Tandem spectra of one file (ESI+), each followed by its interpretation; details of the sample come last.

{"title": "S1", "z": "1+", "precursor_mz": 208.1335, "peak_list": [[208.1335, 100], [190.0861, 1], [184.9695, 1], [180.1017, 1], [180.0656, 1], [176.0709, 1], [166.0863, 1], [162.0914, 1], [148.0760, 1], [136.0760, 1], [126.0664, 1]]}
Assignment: Best ion formula, uncertain: C12H18NO2+. The call may need more than this one scan. Retention time: 163 s.

{"title": "S2", "z": "1+", "precursor_mz": 352.1970, "peak_list": [[352.1997, 27, "C15H30NO8+ precursor"], [334.1838, 8], [334.1651, 6], [334.1287, 9], [334.0920, 9], [320.1703, 56, "C14H26NO7+ loss of CH4O"], [307.1221, 7], [306.0970, 6], [303.3323, 12], [288.1443, 6, "C13H22NO6+ loss of C2H8O2"], [174.1126, 6, "C8H16NO3+"], [160.0970, 100, "C7H14NO3+"], [144.1021, 19, "C7H14NO2+"], [142.0865, 6, "C7H12NO2+"], [118.0865, 6, "C5H12NO2+"], [88.0763, 11, "C4H10NO+"], [85.0289, 7, "C4H5O2+"], [58.0659, 8, "C3H8N+"]]}
Assignment: Best ion formula, uncertain: C15H30NO8+. Retention time: 164 s.

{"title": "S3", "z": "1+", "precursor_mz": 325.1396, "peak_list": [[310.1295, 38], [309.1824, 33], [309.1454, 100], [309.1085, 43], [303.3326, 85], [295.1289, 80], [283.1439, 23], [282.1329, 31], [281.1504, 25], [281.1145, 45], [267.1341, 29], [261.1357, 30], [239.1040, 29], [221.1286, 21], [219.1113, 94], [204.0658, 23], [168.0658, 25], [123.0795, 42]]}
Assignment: Best ion formula, uncertain: C15H21N2O6+. This scan alone may not settle the call. Retention time: 164 s.

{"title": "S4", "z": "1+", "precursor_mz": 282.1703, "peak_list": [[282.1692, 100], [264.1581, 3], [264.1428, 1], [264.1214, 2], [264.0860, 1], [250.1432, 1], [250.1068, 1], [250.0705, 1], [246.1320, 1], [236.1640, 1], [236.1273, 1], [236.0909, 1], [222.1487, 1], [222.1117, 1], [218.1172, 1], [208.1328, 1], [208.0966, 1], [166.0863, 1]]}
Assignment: C15H24NO4+; most likely C15H23NO4 as [M+H]+. No structure assigned. Retention time: 165 s.

{"title": "S5", "z": "1+", "precursor_mz": 295.1292, "peak_list": [[295.1288, 100, "C14H19N2O5+ precursor"], [278.1022, 1, "C14H16NO5+ loss of NH3"], [277.1549, 3], [277.1190, 10, "C14H17N2O4+ loss of H2O"], [277.0830, 2], [263.1024, 9, "C13H15N2O4+ loss of CH4O"], [263.0659, 1], [259.1076, 2, "C14H15N2O3+ loss of 2 H2O"], [253.1174, 1], [251.1385, 1, "C13H19N2O3+ loss of CO2"], [249.1236, 4, "C13H17N2O3+ loss of CH2O2"], [245.0915, 2], [235.1069, 5], [233.1284, 2, "C13H17N2O2+ loss of CH2O3"], [232.0966, 1, "C13H14NO3+ loss of CH5NO2"], [221.0922, 2, "C11H13N2O3+ loss of C3H6O2"], [219.2312, 2], [98.0605, 1, "C5H8NO+"]]}
Assignment: C14H19N2O5+; most likely C14H18N2O5 as [M+H]+. No structure assigned. Retention time: 168 s.

{"title": "S6", "z": "1+", "precursor_mz": 357.1657, "peak_list": [[357.1650, 100, "C16H25N2O7+ precursor"], [342.1409, 3], [339.1552, 4, "C16H23N2O6+ loss of H2O"], [325.1390, 3, "C15H21N2O6+ loss of CH4O"], [311.1230, 8], [310.1158, 13, "C14H18N2O6+•"], [303.3376, 5], [303.3183, 1], [297.1449, 9, "C14H21N2O5+ loss of C2H4O2"], [289.1180, 2, "C15H17N2O4+ loss of CH8O3"], [283.1288, 9, "C13H19N2O5+ loss of C3H6O2"], [282.1212, 8, "C13H18N2O5+•"], [279.1361, 2], [251.1026, 4, "C12H15N2O4+"], [208.0962, 1], [166.0862, 1, "C9H12NO2+"], [91.0578, 2], [70.0657, 1, "C4H8N+"]]}
Assignment: Best ion formula, uncertain: C16H25N2O7+. Retention time: 169 s.

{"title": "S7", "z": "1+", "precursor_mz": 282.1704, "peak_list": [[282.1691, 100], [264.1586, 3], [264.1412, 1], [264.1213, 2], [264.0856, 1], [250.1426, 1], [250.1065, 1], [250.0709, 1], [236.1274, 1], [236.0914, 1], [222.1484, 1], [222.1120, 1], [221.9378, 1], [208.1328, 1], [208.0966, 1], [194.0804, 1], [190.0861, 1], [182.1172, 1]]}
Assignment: C15H24NO4+; most likely C15H23NO4 as [M+H]+. No structure assigned. Retention time: 173 s.

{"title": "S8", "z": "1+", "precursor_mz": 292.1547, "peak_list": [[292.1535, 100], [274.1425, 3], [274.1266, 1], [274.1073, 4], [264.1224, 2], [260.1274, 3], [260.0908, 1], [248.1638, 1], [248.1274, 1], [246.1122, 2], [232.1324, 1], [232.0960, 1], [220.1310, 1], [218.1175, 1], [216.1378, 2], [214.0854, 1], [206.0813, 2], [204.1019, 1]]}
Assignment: Ion formula C16H22NO4+; adduct and structure open. Retention time: 174 s.

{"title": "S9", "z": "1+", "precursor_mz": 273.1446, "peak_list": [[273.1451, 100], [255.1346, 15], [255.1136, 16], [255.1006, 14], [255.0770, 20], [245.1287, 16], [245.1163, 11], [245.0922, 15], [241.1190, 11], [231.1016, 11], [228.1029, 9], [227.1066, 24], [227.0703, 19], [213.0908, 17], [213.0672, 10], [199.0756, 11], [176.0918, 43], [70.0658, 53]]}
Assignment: Best ion formula, uncertain: C12H21N2O5+. Retention time: 174 s.

{"title": "S10", "z": "1+", "precursor_mz": 357.1658, "peak_list": [[357.1649, 100, "C16H25N2O7+ precursor"], [342.1415, 4, "C15H22N2O7+•"], [339.1557, 2, "C16H23N2O6+ loss of H2O"], [325.1391, 3, "C15H21N2O6+ loss of CH4O"], [311.1240, 10, "C14H19N2O6+ loss of C2H6O"], [310.1160, 14, "C14H18N2O6+•"], [303.3383, 3], [297.1447, 9, "C14H21N2O5+ loss of C2H4O2"], [289.1180, 2, "C15H17N2O4+ loss of CH8O3"], [283.1287, 8, "C13H19N2O5+ loss of C3H6O2"], [282.1207, 7, "C13H18N2O5+•"], [279.0977, 1, "C13H15N2O5+ loss of C3H10O2"], [265.1178, 2, "C13H17N2O4+ loss of C3H8O3"], [251.1022, 4, "C12H15N2O4+"], [220.8058, 2], [219.0762, 2], [138.0551, 1, "C7H8NO2+"], [91.0578, 1]]}
Assignment: Best ion formula, uncertain: C16H25N2O7+. Retention time: 175 s.

{"title": "S11", "z": "1+", "precursor_mz": 194.1177, "peak_list": [[194.1180, 100, "C11H16NO2+ precursor"], [180.0656, 3], [176.1433, 1], [176.1070, 1, "C11H14NO+ loss of H2O"], [176.0711, 1], [171.0141, 1], [166.0863, 1, "C9H12NO2+ loss of C2H4"], [166.0502, 1], [162.0915, 2, "C10H12NO+ loss of CH4O"], [162.0552, 1], [152.0704, 1, "C8H10NO2+ loss of C3H6"], [148.0757, 1, "C9H10NO+ loss of C2H6O"], [135.0443, 5, "C8H7O2+ loss of C3H9N"], [134.0969, 1, "C9H12N+ loss of C2H4O2"], [134.0600, 1, "C8H8NO+ loss of C3H8O"], [124.0509, 1], [121.0890, 1, "C8H11N+•"], [58.0659, 1, "C3H8N+"]]}
Assignment: C11H16NO2+; most likely C11H15NO2 as [M+H]+. No structure assigned. Retention time: 176 s.

{"title": "S12", "z": "1+", "precursor_mz": 352.1968, "peak_list": [[335.1232, 7], [334.1288, 10], [320.1707, 28, "C14H26NO7+ loss of CH4O"], [306.0963, 7], [303.3432, 9], [288.0877, 5], [278.1025, 6], [260.0916, 4], [221.8399, 7], [174.1127, 40, "C8H16NO3+"], [160.0970, 100, "C7H14NO3+"], [144.1021, 6, "C7H14NO2+"], [142.0866, 9, "C7H12NO2+"], [132.1023, 5, "C6H14NO2+"], [124.0759, 6, "C7H10NO+"], [101.0603, 5, "C5H9O2+"], [88.0764, 16, "C4H10NO+"], [58.0659, 5, "C3H8N+"]]}
Assignment: C15H30NO8+; most likely C15H29NO8 as [M+H]+. No structure assigned. Retention time: 176 s.
Structure candidates for C15H29NO8 [M+H]+, most likely first: COC1OC(CO)C(OC2OC(CO)C(C)C(O)C2N)C(O)C1C, p=0.11 | none of these, p=0.89

{"title": "S13", "z": "1+", "precursor_mz": 279.1343, "peak_list": [[279.1335, 100, "C14H19N2O4+ precursor"], [261.1235, 14, "C14H17N2O3+ loss of H2O"], [261.0870, 1], [251.1391, 1, "C13H19N2O3+ loss of CO"], [251.1035, 1, "C12H15N2O4+ loss of C2H4"], [247.1080, 5, "C13H15N2O3+ loss of CH4O"], [235.1436, 1, "C13H19N2O2+ loss of CO2"], [235.1070, 1], [234.1119, 1], [233.1287, 2, "C13H17N2O2+ loss of CH2O2"], [233.0915, 1], [229.0967, 1, "C13H13N2O2+ loss of CH6O2"], [219.1118, 2], [219.0755, 1], [219.0568, 2], [205.0970, 2, "C11H13N2O2+ loss of C3H6O2"], [201.1017, 1, "C12H13N2O+ loss of C2H6O3"], [124.0756, 1, "C7H10NO+"]]}
Assignment: Best ion formula, uncertain: C14H19N2O4+. Retention time: 178 s.

{"title": "S14", "z": "1+", "precursor_mz": 325.1396, "peak_list": [[325.1396, 100, "C15H21N2O6+ precursor"], [308.1136, 2, "C15H18NO6+ loss of NH3"], [307.1282, 12, "C15H19N2O5+ loss of H2O"], [307.0944, 3], [303.3425, 2], [293.1495, 4], [293.1127, 6, "C14H17N2O5+ loss of CH4O"], [281.1492, 2, "C14H21N2O4+ loss of CO2"], [279.1344, 5, "C14H19N2O4+ loss of CH2O2"], [275.1025, 3, "C14H15N2O4+ loss of CH6O2"], [265.1186, 4, "C13H17N2O4+ loss of C2H4O2"], [264.0868, 2, "C13H14NO5+ loss of C2H7NO"], [251.1395, 2, "C13H19N2O3+ loss of C2H2O3"], [247.1078, 4, "C13H15N2O3+ loss of C2H6O3"], [233.0920, 2, "C12H13N2O3+ loss of C3H8O3"], [193.1418, 8], [192.1381, 4, "C12H18NO+"], [124.0760, 2, "C7H10NO+"]]}
Assignment: C15H21N2O6+; most likely C15H20N2O6 as [M+H]+. No structure assigned. This scan alone may not settle the call. Retention time: 179 s.

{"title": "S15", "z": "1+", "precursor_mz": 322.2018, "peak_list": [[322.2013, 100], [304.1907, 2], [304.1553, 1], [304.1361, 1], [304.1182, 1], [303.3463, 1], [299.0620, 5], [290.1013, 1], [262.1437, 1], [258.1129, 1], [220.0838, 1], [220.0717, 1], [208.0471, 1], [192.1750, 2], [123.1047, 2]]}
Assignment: Best ion formula, uncertain: C18H28NO4+. The call may need more than this one scan. Retention time: 179 s.

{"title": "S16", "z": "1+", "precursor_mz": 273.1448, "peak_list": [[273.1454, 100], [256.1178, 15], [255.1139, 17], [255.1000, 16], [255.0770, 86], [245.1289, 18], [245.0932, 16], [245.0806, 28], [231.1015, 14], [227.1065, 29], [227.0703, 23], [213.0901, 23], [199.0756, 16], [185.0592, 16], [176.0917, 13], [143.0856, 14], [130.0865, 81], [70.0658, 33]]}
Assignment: Best ion formula, uncertain: C12H21N2O5+. This scan alone may not settle the call. Retention time: 181 s.

{"title": "S17", "z": "1+", "precursor_mz": 220.1335, "peak_list": [[220.1334, 100, "C13H18NO2+ precursor"], [214.9146, 2], [202.1224, 1, "C13H16NO+ loss of H2O"], [202.0863, 2], [196.9320, 1], [196.9043, 1], [192.1021, 1, "C11H14NO2+ loss of C2H4"], [192.0659, 1], [188.1070, 1, "C12H14NO+ loss of CH4O"], [188.0707, 1], [178.0865, 1, "C10H12NO2+ loss of C3H6"], [176.1071, 1, "C11H14NO+ loss of C2H4O"], [174.1276, 1, "C12H16N+ loss of CH2O2"], [174.0916, 1, "C11H12NO+ loss of C2H6O"], [160.1124, 1, "C11H14N+ loss of C2H4O2"], [160.0760, 2, "C10H10NO+ loss of C3H8O"], [149.1077, 1], [146.0967, 1, "C10H12N+ loss of C3H6O2"]]}
Assignment: Ion formula C13H18NO2+; adduct and structure open. Retention time: 181 s.

{"title": "S18", "z": "1+", "precursor_mz": 266.1754, "peak_list": [[266.1750, 100, "C15H24NO3+ precursor"], [248.1648, 2, "C15H22NO2+ loss of H2O"], [248.1277, 2], [248.1112, 1], [248.0916, 1], [234.1118, 2], [234.0756, 1], [222.1851, 1, "C14H24NO+ loss of CO2"], [220.1324, 1], [220.0972, 1], [206.1171, 2, "C12H16NO2+ loss of C3H8O"], [206.0813, 1], [198.1126, 2, "C10H16NO3+ loss of C5H8"], [192.1014, 1, "C11H14NO2+ loss of C4H10O"], [188.0704, 1], [180.1386, 1, "C11H18NO+ loss of C4H6O2"], [124.0761, 2, "C7H10NO+"], [111.0445, 2, "C6H7O2+"]]}
Assignment: C15H24NO3+; most likely C15H23NO3 as [M+H]+. No structure assigned. Retention time: 182 s.

{"title": "S19", "z": "1+", "precursor_mz": 321.1446, "peak_list": [[309.1101, 19], [305.1501, 42], [305.1138, 100, "C15H17N2O5+ loss of CH4"], [300.0628, 26], [295.1299, 16, "C14H19N2O5+ loss of C2H2"], [291.1351, 22, "C15H19N2O4+ loss of CH2O"], [291.0975, 95, "C14H15N2O5+ loss of C2H6"], [279.1344, 34, "C14H19N2O4+ loss of C2H2O"], [277.1545, 18, "C15H21N2O3+ loss of CO2"], [277.1189, 47, "C14H17N2O4+ loss of C2H4O"], [273.0875, 45, "C14H13N2O4+ loss of C2H8O"], [263.1400, 20, "C14H19N2O3+ loss of C2H2O2"], [263.1039, 27, "C13H15N2O4+ loss of C3H6O"], [262.1071, 17, "C14H16NO4+ loss of C2H5NO"], [261.1245, 45, "C14H17N2O3+ loss of C2H4O2"], [259.1083, 22, "C14H15N2O3+ loss of C2H6O2"], [245.0926, 23, "C13H13N2O3+ loss of C3H8O2"], [233.1289, 40, "C13H17N2O2+ loss of C3H4O3"]]}
Assignment: Best ion formula, uncertain: C16H21N2O5+. This scan alone may not settle the call. Retention time: 184 s.

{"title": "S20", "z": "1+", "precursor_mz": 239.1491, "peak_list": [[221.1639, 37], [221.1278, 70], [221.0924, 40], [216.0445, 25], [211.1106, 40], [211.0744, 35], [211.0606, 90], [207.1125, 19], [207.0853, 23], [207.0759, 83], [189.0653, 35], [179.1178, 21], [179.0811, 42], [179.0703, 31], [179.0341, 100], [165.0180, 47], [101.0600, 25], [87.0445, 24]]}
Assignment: Best ion formula, uncertain: C10H23O6+. The call may need more than this one scan. Retention time: 184 s.

{"title": "S21", "z": "1+", "precursor_mz": 194.1178, "peak_list": [[194.1178, 100, "C11H16NO2+ precursor"], [180.0659, 1], [176.1437, 1], [176.1075, 1, "C11H14NO+ loss of H2O"], [176.0707, 2], [171.0140, 1], [166.0864, 1, "C9H12NO2+ loss of C2H4"], [162.0915, 3, "C10H12NO+ loss of CH4O"], [162.0551, 1], [152.0708, 1, "C8H10NO2+ loss of C3H6"], [151.0983, 1], [148.0759, 1, "C9H10NO+ loss of C2H6O"], [135.0442, 7, "C8H7O2+ loss of C3H9N"], [134.0968, 1, "C9H12N+ loss of C2H4O2"], [134.0602, 1, "C8H8NO+ loss of C3H8O"], [124.0509, 2], [121.0891, 1, "C8H11N+•"], [58.0659, 1, "C3H8N+"]]}
Assignment: C11H16NO2+; most likely C11H15NO2 as [M+H]+. No structure assigned. Retention time: 185 s.

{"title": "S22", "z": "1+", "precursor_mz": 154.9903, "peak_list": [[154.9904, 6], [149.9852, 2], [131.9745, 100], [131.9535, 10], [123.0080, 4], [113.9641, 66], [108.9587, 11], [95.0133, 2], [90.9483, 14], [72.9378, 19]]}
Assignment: Reads as inorganic or metal-containing ion. Retention time: 185 s.

{"title": "S23", "z": "1+", "precursor_mz": 309.1446, "peak_list": [[309.1452, 100, "C15H21N2O5+ precursor"], [303.3421, 2], [291.1342, 10, "C15H19N2O4+ loss of H2O"], [291.1084, 4], [291.0951, 2], [277.1170, 3], [277.0825, 2], [265.1190, 2, "C13H17N2O4+ loss of C2H4O"], [263.1395, 2, "C14H19N2O3+ loss of CH2O2"], [263.1036, 3, "C13H15N2O4+ loss of C2H6O"], [249.1242, 3, "C13H17N2O3+ loss of C2H4O2"], [249.0872, 3, "C12H13N2O4+ loss of C3H8O"], [220.0733, 2, "C12H12O4+•"], [209.1363, 3], [175.1481, 4, "C13H19+"], [161.1328, 2, "C12H17+"], [123.1172, 2, "C9H15+"], [81.0706, 3, "C6H9+"]]}
Assignment: C15H21N2O5+; most likely C15H20N2O5 as [M+H]+. No structure assigned. Retention time: 186 s.

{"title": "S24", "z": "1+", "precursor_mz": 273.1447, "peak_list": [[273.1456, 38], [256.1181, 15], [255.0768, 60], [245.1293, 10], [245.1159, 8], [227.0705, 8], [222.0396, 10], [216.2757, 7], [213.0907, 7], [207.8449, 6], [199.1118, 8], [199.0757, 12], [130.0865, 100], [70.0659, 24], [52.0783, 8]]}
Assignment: Mass differences fit NH3 to 256.1181, C8H13NO5 to 70.0659. By mass alone: 130.0865 C6H12NO2+. Formula: undetermined. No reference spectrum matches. Retention time: 187 s.

{"title": "S25", "z": "1+", "precursor_mz": 294.1704, "peak_list": [[294.1693, 100, "C16H24NO4+ precursor"], [276.1574, 2], [276.1222, 3], [276.0867, 1], [262.1438, 1, "C15H20NO3+ loss of CH4O"], [262.1075, 1], [248.1283, 1, "C14H18NO3+ loss of C2H6O"], [248.0924, 1], [244.0970, 1], [234.1491, 1, "C14H20NO2+ loss of C2H4O2"], [234.1129, 2, "C13H16NO3+ loss of C3H8O"], [234.0760, 1], [220.1338, 1, "C13H18NO2+ loss of C3H6O2"], [220.0972, 1, "C12H14NO3+ loss of C4H10O"], [216.1386, 1, "C14H18NO+ loss of C2H6O3"], [216.1022, 1, "C13H14NO2+ loss of C3H10O2"], [202.0861, 1], [150.1286, 1, "C10H16N+"]]}
Assignment: Best ion formula, uncertain: C16H24NO4+. Retention time: 188 s.

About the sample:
Listed for the study as a whole: Synechococcus, environmental samples
Instrument: Orbitrap QExactive HF
Preparation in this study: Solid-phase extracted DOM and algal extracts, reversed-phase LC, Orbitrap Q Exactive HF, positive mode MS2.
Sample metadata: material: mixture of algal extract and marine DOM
Study: DOM Interlab-LCMS 2021 - lab15
Accession: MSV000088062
